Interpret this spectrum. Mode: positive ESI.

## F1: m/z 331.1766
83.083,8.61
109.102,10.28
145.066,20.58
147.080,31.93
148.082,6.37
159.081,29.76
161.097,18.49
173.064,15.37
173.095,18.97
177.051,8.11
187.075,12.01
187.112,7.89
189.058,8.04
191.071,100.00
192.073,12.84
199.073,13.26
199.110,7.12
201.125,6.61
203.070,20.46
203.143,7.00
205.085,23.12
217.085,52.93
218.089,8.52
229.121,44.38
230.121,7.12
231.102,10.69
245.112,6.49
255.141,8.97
Reads as calcium adduct ion (CaC15H31O5+). Eluted at 13.3 min.

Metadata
Source: Eremophila neglecta
Acquired on: micrOTOF-Q II
Preparation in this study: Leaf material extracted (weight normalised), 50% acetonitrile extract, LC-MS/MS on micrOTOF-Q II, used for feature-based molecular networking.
Study design: Leaf extracts of 291 species and subspecies of the plant tribe Myoporeae, mainly Eremophila, were profiled by untargeted LC-MS/MS to build a molecular network of chemical diversity. Samples are grouped by phylogenetic clade, leaf traits, pollination, distribution and traditional use. Pooled QC samples are included.
Material: leaf extract
Setting: eremean
Phylogenetic clade: h
Dataset: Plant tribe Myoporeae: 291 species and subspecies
